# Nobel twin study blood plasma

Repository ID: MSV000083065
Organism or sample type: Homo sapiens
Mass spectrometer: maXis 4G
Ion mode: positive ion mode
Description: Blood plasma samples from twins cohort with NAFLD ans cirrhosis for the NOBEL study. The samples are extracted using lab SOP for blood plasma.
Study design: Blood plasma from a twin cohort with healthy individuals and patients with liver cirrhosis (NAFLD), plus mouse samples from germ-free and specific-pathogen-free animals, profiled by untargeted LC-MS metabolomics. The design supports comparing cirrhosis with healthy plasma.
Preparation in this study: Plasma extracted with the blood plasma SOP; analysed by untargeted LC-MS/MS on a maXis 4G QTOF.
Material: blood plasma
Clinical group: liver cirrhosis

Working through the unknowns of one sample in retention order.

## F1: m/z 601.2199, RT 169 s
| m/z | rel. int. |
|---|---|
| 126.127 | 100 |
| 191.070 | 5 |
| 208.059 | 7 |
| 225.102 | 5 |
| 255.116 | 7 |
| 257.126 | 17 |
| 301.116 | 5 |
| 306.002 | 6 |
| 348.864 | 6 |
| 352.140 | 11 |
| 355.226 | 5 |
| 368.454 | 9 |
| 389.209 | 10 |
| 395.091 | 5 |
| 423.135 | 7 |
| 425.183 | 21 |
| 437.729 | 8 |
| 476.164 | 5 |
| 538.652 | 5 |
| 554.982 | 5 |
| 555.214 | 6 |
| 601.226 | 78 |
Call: Low-mass fragments fit 126.127 C8H16N+. Ranked ion formulas (unconfirmed): C34H37N2O4S2+ 0.12.

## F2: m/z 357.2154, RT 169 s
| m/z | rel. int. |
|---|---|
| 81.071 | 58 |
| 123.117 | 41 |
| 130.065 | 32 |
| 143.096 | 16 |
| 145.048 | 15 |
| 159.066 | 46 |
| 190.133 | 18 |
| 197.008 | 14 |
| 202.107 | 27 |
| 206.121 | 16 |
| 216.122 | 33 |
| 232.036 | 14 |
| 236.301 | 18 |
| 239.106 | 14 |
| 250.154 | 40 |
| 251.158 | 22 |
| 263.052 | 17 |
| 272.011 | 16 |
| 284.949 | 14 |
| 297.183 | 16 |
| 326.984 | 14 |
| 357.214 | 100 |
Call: Low-mass fragments fit 130.065 C9H8N+, 123.117 C9H15+, 81.071 C6H9+.

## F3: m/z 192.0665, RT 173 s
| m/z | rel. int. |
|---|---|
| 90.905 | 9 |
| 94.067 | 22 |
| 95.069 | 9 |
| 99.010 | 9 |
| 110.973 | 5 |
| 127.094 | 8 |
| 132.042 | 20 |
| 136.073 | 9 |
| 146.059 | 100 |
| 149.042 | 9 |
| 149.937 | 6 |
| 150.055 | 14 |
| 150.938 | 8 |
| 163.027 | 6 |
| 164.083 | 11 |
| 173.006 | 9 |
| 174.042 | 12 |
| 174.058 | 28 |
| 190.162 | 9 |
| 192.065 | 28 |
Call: Mass differences fit C2H2O to 150.055. C10H10NO3+; most likely C10H9NO3 as [M+H]+. No structure assigned. This scan alone may not settle the call.

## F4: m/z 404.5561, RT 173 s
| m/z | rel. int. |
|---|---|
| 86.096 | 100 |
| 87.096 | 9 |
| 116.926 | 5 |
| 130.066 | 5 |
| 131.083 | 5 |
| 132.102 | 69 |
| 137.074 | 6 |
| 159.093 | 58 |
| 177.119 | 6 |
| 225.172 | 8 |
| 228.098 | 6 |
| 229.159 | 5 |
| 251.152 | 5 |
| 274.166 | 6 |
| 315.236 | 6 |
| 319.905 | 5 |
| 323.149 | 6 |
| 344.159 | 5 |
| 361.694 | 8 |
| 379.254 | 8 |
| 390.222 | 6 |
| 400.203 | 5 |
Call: Low-mass fragments fit 132.102 C6H14NO2+, 86.096 C5H12N+.

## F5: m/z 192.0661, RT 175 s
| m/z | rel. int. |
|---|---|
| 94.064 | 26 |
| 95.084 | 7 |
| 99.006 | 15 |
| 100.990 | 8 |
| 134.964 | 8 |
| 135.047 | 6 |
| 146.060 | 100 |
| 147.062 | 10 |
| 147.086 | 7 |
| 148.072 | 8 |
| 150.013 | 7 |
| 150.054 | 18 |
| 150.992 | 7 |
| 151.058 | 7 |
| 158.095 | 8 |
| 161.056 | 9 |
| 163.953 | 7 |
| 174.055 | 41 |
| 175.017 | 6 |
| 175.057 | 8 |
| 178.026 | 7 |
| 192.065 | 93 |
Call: Mass differences fit H2O to 174.055, C2H2O to 150.054, CH2O2 to 146.060. The ion is C10H10NO3+. This scan alone may not settle the call.

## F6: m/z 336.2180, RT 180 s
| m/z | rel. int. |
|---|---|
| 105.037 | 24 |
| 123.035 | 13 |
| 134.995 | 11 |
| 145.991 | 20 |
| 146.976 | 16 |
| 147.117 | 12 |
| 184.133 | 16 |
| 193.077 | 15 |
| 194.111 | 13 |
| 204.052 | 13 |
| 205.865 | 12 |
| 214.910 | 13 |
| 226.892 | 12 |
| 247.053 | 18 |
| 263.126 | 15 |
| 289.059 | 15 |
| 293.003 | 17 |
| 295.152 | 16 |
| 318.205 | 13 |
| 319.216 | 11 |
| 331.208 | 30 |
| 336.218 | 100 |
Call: Best ion formula, uncertain: C19H30NO4+. This scan alone may not settle the call. Much of the strong signal is not assigned to this ion.

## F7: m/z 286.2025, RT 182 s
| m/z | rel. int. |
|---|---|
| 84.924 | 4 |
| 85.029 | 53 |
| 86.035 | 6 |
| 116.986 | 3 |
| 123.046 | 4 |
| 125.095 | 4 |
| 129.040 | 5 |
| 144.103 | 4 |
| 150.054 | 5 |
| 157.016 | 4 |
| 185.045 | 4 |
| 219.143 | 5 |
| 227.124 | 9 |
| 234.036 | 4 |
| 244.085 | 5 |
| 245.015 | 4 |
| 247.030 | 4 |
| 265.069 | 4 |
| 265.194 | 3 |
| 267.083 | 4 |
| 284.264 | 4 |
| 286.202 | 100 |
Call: Best ion formula, uncertain: C15H28NO4+.

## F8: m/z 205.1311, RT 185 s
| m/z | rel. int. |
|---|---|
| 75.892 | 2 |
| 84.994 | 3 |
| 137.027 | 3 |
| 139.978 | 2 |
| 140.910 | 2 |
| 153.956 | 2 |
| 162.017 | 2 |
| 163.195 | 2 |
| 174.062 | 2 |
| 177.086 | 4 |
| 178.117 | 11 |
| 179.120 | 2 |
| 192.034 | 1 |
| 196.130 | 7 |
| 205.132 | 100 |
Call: The ion is C10H18N2NaO+. This scan alone may not settle the call.

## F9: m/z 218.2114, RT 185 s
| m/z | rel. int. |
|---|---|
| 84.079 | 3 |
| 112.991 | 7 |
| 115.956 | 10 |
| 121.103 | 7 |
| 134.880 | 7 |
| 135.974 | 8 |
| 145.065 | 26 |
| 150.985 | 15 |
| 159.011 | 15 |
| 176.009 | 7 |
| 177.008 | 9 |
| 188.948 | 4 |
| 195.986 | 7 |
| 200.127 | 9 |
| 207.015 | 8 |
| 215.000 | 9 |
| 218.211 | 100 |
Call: Best ion formula, uncertain: C12H28NO2+. This scan alone may not settle the call.

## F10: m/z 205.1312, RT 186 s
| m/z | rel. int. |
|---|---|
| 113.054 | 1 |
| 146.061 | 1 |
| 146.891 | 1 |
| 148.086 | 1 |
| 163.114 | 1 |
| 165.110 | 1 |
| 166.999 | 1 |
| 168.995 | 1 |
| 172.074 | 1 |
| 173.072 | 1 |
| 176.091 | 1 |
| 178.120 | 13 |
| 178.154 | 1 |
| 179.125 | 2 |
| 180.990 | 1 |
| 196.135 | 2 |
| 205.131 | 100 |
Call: Mass differences fit HCN to 178.120. The ion is C10H18N2NaO+. This scan alone may not settle the call.

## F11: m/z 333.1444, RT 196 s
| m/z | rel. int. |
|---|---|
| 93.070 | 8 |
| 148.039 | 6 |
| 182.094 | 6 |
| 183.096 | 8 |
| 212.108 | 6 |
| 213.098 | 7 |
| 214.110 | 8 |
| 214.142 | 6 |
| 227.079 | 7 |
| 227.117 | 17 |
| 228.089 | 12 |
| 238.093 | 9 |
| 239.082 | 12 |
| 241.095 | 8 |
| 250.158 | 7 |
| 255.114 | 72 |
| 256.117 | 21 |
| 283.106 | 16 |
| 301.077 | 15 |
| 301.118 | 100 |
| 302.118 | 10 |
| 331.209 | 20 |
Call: Mass differences fit CH4O to 301.118. Main product ions: 301.118 C16H17N2O4+, 283.106 C16H15N2O3+, 239.082 C14H11N2O2+, 227.117 C14H15N2O+, 148.039 C8H6NO2+, 93.070 C7H9+. C17H21N2O5+; most likely C17H20N2O5 as [M+H]+. No structure assigned.

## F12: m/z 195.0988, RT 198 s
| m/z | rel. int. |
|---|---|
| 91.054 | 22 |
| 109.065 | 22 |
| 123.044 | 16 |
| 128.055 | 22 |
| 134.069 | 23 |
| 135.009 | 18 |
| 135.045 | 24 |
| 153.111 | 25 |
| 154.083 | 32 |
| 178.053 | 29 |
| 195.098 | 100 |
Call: Best ion formula, uncertain: C9H16NaO3+. This scan alone may not settle the call.

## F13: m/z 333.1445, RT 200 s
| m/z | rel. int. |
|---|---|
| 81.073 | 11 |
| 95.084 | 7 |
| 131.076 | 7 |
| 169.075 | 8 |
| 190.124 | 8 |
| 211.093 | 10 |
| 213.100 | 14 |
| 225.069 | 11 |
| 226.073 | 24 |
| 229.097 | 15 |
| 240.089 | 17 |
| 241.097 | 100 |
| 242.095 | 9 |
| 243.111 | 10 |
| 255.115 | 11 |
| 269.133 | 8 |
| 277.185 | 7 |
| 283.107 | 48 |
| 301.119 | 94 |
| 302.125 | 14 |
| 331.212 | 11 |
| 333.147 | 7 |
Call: Mass differences fit CH4O to 301.119. Assigned ions: 301.119 C16H17N2O4+, 283.107 C16H15N2O3+, 241.097 C14H13N2O2+, 229.097 C13H13N2O2+. C17H21N2O5+; most likely C17H20N2O5 as [M+H]+. No structure assigned.

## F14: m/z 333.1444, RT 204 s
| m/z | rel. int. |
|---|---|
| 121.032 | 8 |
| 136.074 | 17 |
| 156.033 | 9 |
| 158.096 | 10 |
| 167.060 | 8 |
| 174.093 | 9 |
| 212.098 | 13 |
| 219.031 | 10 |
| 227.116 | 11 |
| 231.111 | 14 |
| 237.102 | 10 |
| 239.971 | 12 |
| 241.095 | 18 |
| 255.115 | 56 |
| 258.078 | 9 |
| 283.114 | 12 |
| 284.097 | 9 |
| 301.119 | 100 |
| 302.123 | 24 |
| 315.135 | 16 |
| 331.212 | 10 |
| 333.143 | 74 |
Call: Mass differences fit H2O to 315.135, CH4O to 301.119. C17H21N2O5+; most likely C17H20N2O5 as [M+H]+. No structure assigned. This scan alone may not settle the call.

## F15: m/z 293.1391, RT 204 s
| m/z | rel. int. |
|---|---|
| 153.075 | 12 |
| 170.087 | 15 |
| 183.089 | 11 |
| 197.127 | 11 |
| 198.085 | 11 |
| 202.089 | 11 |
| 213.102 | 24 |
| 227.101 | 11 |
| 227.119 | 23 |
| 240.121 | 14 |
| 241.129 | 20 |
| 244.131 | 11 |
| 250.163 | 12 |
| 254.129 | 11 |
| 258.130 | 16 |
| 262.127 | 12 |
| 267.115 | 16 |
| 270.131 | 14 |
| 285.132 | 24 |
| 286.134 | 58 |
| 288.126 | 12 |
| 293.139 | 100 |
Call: Probably not a sample metabolite as such: calcium adduct ion, CaC10H25N2O5+. This scan alone may not settle the call.

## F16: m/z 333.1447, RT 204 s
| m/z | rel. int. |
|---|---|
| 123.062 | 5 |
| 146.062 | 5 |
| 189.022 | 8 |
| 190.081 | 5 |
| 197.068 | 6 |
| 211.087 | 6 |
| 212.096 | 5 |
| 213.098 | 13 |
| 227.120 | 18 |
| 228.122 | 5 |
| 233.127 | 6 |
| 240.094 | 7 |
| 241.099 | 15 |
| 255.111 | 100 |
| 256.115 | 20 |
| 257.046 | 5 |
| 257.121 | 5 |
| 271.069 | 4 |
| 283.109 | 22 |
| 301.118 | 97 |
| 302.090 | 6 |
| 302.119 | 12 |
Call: Mass differences fit CH4O to 301.118. The ion is C17H21N2O5+. This scan alone may not settle the call.

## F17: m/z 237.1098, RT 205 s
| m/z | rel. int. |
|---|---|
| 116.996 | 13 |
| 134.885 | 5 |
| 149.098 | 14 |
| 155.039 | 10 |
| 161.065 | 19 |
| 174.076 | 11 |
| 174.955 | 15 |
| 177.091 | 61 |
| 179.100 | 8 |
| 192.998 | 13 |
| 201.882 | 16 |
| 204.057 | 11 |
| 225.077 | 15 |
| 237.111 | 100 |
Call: Best ion formula, uncertain: C11H18NaO4+. This scan alone may not settle the call.

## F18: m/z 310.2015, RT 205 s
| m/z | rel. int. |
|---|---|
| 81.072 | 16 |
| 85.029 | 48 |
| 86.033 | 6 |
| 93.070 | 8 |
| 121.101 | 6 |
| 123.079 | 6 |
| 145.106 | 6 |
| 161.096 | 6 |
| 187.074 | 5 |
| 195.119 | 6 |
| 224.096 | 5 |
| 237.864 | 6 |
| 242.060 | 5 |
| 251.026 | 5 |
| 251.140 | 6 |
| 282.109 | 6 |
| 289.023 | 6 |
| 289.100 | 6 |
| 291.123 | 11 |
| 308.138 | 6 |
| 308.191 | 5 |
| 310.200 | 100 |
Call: Best ion formula, uncertain: C17H28NO4+.

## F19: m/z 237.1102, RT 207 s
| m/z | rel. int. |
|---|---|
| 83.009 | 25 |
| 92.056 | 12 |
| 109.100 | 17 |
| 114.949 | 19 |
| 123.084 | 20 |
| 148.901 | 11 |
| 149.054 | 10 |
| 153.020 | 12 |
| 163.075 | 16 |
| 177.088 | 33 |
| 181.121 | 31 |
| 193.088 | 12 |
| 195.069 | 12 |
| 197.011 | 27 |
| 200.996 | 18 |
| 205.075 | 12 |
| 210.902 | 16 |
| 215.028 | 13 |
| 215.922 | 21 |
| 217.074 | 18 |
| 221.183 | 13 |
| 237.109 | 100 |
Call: Mass differences fit C2H4O2 to 177.088. Best ion formula, uncertain: C11H18NaO4+. This scan alone may not settle the call.

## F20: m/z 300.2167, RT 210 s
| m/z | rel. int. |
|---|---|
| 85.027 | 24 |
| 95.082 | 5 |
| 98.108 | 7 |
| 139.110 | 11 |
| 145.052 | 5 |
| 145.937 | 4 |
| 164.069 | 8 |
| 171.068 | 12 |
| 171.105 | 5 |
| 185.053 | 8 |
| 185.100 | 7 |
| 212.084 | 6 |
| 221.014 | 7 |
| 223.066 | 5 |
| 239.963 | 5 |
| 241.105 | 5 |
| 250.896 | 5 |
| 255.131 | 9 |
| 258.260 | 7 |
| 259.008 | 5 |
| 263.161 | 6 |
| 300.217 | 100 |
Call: The ion is C16H30NO4+. This scan alone may not settle the call.

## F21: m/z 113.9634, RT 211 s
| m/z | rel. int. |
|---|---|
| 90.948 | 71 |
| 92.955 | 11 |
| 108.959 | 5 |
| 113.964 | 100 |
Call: Probably not a sample metabolite as such: iron adduct ion, FeC2H4NO+. This scan alone may not settle the call.

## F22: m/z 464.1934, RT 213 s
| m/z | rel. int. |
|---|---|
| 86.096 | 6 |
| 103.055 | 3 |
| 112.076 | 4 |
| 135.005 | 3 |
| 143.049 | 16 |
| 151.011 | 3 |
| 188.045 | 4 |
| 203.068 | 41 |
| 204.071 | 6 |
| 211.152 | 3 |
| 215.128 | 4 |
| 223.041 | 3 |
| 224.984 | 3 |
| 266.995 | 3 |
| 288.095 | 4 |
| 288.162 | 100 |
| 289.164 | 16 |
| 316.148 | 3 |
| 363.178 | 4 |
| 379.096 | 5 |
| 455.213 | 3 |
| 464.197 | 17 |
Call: Mass differences fit C6H8O6 to 288.162. Best ion formula, uncertain: C23H30NO9+. This scan alone may not settle the call.
